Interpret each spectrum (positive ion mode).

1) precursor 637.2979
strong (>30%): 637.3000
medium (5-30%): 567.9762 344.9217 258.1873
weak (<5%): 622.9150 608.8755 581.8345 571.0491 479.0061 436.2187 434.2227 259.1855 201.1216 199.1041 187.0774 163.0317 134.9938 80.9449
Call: Composition C31H45N2O12+; not identified further. This scan alone may not settle the call. Retention time: 2.2 min.

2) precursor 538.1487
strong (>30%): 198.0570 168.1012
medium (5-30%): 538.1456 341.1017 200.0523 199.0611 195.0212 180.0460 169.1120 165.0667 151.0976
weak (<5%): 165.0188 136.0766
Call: Tentative composition C23H28N3O10S+. (p = 0.58). Retention time: 2.2 min.
Annotated peaks: 538.1456 C23H28N3O10S+ precursor; 198.0570 C9H12NO2S+; 180.0460 C9H10NOS+; 168.1012 C9H14NO2+; 165.0667 C8H9N2O2+; 165.0188 C8H5O4+; 136.0766 C8H10NO+

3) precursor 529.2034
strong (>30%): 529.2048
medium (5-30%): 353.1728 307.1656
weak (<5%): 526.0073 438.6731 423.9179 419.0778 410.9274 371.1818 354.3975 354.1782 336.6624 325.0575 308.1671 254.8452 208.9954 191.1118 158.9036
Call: Tentative composition C26H34NaO10+. Retention time: 3.6 min.

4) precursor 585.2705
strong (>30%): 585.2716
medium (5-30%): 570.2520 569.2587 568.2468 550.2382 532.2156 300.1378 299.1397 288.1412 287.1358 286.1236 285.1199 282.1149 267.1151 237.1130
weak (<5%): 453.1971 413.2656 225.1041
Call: Tentative composition C33H37N4O6+. Class: Tetrapyrroles and derivatives. (p = 0.66). Retention time: 3.4 min.
Annotated peaks: 585.2716 C33H37N4O6+ precursor; 568.2468 C33H34N3O6+ loss of NH3; 532.2156 C33H30N3O4+ loss of 2 H2O + NH3; 300.1378 C21H18NO+; 288.1412 C13H22NO6+; 267.1151 C21H15+
Ranked candidates for C33H36N4O6 [M+H]+: 7% C=CC1=C(C)C(=O)NC1=Cc1[nH]c(Cc2[nH]c(C=C3NC(=O)C(C)=C3C=C)c(C)c2CCC(=O)O)c(CCC(=O)O)c1C; 5% C=Cc1c(O)[nH]c(=Cc2[nH]c(Cc3[nH]c(C=c4[nH]c(O)c(C=C)c4=C)c(C)c3CCC(=O)O)c(CCC(=O)O)c2C)c1=C; 3% C=C=c1c(C)c(O)[nH]c1=Cc1[nH]c(Cc2[nH]c(C=c3[nH]c(O)c(C)c3=C=C)c(C)c2CCC(=O)O)c(CCC(=O)O)c1C; 85% other

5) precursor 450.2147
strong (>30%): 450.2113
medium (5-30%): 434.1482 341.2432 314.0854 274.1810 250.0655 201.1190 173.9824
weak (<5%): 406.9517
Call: Ion C23H32NO8+, likely [M+H]+ of C23H31NO8; structure open. This scan alone may not settle the call. (p = 0.75). Retention time: 2.3 min.
Annotated peaks: 450.2113 C23H32NO8+ precursor; 314.0854 C13H16NO8+; 274.1810 C17H24NO2+
Ranked candidates for C23H31NO8 [M+H]+: 8% C[N+]1([O-])CCC23CCCCC2C1Cc1ccc(OC2OC(C(=O)O)C(O)C(O)C2O)cc13 (in silico); 8% CN1CCC23CCCCC2C1C(O)c1ccc(OC2OC(C(=O)O)C(O)C(O)C2O)cc13; 84% other

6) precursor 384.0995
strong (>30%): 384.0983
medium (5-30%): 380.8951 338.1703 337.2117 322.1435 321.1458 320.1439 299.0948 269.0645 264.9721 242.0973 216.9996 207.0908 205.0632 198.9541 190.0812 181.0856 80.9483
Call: Tentatively Omeprazole sulfone, COc1ccc2nc(S(=O)(=O)Cc3ncc(C)c(OC)c3C)[nH]c2c1 (C17H19N3O4S, [M+Na]+). This ion alone may not settle the call. (p = 0.54). Retention time: 3.0 min.
Annotated peaks: 384.0983 C17H19N3NaO4S+ precursor; 181.0856 C10H13O3+

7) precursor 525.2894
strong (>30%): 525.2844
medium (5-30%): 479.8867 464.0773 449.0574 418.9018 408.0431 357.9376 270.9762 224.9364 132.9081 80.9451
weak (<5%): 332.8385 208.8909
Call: Composition C22H46NaO12+; not identified further. This ion alone may not settle the call. Retention time: 2.6 min.

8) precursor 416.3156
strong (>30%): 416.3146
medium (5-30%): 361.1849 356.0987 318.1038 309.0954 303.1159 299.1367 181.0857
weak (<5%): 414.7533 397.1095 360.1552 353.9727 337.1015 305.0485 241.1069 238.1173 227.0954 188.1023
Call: Tentative composition C26H42NO3+. This scan alone may not settle the call. Retention time: 3.0 min.

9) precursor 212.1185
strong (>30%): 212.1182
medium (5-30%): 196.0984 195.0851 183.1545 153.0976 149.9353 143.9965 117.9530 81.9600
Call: Tentative composition C13H14N3+. This scan alone may not settle the call. Retention time: 2.5 min.

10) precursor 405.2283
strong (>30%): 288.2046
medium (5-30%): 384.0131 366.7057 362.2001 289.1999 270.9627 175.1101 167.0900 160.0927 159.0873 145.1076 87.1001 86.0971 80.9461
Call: Small ions: 86.0971 C5H12N+. Ranked ion formulas (unconfirmed): C24H29N4O2+ (score 0.16, explains 57%). Retention time: 2.4 min.

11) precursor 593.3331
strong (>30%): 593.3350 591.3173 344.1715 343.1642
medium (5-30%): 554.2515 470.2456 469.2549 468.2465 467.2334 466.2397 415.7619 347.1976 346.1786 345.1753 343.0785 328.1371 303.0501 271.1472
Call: Tentative composition C33H45N4O6+. Class: Tetrapyrroles and derivatives. (p = 0.56). Retention time: 3.0 min.
Annotated peaks: 593.3350 C33H45N4O6+ precursor; 469.2549 C28H37O6+; 467.2334 C30H31N2O3+; 466.2397 C31H32NO3+; 271.1472 C21H19+
Ranked candidates for C33H44N4O6 [M+H]+: 46% Urobilinogen, CCC1=C(C)C(Cc2[nH]c(Cc3[nH]c(CC4NC(=O)C(C)=C4CC)c(C)c3CCC(=O)O)c(CCC(=O)O)c2C)NC1=O; 54% other

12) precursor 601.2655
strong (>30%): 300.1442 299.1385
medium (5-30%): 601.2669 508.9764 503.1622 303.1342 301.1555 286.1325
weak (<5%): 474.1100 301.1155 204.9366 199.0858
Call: Tentative composition C33H37N4O7+. Class: Tetrapyrroles and derivatives. (p = 0.53). Retention time: 3.6 min.
Annotated peaks: 601.2669 C33H37N4O7+ precursor; 286.1325 C19H16N3+; 199.0858 C12H11N2O+

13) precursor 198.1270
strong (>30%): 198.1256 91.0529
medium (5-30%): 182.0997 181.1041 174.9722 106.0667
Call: Composition C14H16N+; not identified further. Class: Benzene and substituted derivatives. This scan alone may not settle the call. (p = 0.98). Retention time: 2.6 min.
Annotated peaks: 198.1256 C14H16N+ precursor; 91.0529 C7H7+

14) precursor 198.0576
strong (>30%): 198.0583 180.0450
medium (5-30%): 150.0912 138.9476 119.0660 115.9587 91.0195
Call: Composition C9H12NO2S+; not identified further. This scan alone may not settle the call. Retention time: 2.8 min.

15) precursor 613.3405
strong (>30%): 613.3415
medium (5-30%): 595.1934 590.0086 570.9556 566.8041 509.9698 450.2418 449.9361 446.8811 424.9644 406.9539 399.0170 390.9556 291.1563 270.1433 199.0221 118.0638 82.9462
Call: Tentative composition C26H54NaO14+. This ion alone may not settle the call. Retention time: 2.7 min.

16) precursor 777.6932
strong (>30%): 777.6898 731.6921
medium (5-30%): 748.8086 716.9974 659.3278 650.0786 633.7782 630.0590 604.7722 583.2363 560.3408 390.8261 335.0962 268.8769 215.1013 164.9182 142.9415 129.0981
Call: Tentative composition C47H94NaO6+. This scan alone may not settle the call. (p = 0.89). Retention time: 3.4 min.
Annotated peaks: 777.6898 C47H94NaO6+ precursor; 731.6921 C46H92NaO4+ loss of CH2O2

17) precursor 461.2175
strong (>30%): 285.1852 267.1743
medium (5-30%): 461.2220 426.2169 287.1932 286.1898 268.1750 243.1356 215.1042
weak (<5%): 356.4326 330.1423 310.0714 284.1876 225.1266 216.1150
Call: Ion C25H33O8+, likely [M+H]+ of C25H32O8; structure open. (p = 0.83). Retention time: 3.6 min.
Annotated peaks: 285.1852 C19H25O2+; 267.1743 C19H23O+; 243.1356 C16H19O2+; 225.1266 C16H17O+; 215.1042 C14H15O2+

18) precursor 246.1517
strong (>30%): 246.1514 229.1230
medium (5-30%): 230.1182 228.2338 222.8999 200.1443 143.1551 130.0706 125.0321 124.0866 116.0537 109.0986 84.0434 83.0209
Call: Tentatively 2-octyl-1,3-thiazolidine-4-carboxylic acid, CCCCCCCCC1NC(C(=O)O)CS1 (C12H23NO2S, [M+H]+). Class: Carboxylic acids and derivatives. This scan alone may not settle the call. (p = 0.64). Retention time: 3.4 min.
Annotated peaks: 246.1514 C12H24NO2S+ precursor; 230.1182 C11H20NO2S+ loss of CH4; 229.1230 C12H21O2S+ loss of NH3; 200.1443 C11H22NS+ loss of CH2O2; 116.0537 C5H10NS+; 84.0434 C4H6NO+
Ranked candidates for C12H23NO2S [M+H]+: 64% 2-octyl-1,3-thiazolidine-4-carboxylic acid, CCCCCCCCC1NC(C(=O)O)CS1; 36% other

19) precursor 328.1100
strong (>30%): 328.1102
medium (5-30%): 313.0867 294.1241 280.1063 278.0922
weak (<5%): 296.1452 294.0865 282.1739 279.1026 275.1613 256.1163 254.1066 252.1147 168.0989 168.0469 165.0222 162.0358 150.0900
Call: Tentative composition C17H18N3O2S+. This scan alone may not settle the call. (p = 0.73). Retention time: 2.8 min.
Annotated peaks: 328.1102 C17H18N3O2S+ precursor; 294.1241 C17H16N3O2+ loss of H2S; 280.1063 C16H14N3O2+ loss of CH4S; 256.1163 C16H18NS+ loss of CN2O2; 168.0469 C8H10NOS+; 162.0358 C9H8NS+; 150.0900 C9H12NO+

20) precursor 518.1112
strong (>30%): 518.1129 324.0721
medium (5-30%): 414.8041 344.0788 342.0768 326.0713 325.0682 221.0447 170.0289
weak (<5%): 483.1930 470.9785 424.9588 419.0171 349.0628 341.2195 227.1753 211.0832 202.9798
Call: Tentative composition C24H22ClFN3O7+. (p = 0.56). Retention time: 2.8 min.
Annotated peaks: 518.1129 C24H22ClFN3O7+ precursor; 170.0289 C3H8NO7+
Ranked candidates for C24H21ClFN3O7 [M+H]+: 39% 1-hydroxymidazolam beta-glucuronide, O=C(O)C1OC(OCc2ncc3n2-c2ccc(Cl)cc2C(c2ccccc2F)=NC3)C(O)C(O)C1O; 7% 4-hydroxymidazolam beta-glucuronide, Cc1ncc2n1-c1ccc(Cl)cc1C(c1ccccc1F)=NC2OC1OC(C(=O)O)C(O)C(O)C1O; 4% O=C(O)C1OC(OCc2cnc3n2-c2ccc(Cl)cc2C(c2ccccc2F)=NC3)C(O)C(O)C1O; 50% other

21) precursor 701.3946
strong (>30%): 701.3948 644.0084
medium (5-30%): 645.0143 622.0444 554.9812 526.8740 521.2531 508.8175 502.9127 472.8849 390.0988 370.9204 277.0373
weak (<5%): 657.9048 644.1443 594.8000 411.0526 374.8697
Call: Tentative composition C30H62NaO16+. This ion alone may not settle the call. Some main peaks are unassigned, so the spectrum may be mixed. Retention time: 2.7 min.

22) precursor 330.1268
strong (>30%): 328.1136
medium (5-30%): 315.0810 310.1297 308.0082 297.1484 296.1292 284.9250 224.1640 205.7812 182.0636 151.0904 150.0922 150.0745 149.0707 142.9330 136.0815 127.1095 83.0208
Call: Tentative composition C17H20N3O2S+. Retention time: 2.9 min.

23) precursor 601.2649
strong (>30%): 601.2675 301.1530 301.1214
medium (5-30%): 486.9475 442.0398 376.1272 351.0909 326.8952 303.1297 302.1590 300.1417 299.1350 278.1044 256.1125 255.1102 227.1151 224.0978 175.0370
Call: Ion C33H37N4O7+, likely [M+H]+ of C33H36N4O7; structure open. Class: Tetrapyrroles and derivatives. This scan alone may not settle the call. (p = 0.89). Retention time: 2.8 min.
Annotated peaks: 601.2675 C33H37N4O7+ precursor; 376.1272 C21H18N3O4+; 351.0909 C14H15N4O7+; 301.1530 C17H21N2O3+; 301.1214 C21H17O2+; 300.1417 C14H22NO6+

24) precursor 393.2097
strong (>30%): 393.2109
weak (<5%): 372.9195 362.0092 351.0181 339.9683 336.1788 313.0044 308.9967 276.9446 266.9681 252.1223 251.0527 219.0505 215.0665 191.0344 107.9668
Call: Composition C16H34NaO9+; not identified further. This ion alone may not settle the call. Retention time: 2.4 min.

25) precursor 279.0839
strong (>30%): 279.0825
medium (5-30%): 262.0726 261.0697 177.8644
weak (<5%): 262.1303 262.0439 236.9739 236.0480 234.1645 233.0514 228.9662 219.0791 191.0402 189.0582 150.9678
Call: Tentative composition C12H16NaO6+. This scan alone may not settle the call. Retention time: 2.7 min.

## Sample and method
Organism: Homo sapiens
Mass spectrometer: maXis
Dataset: DrugMetabolism
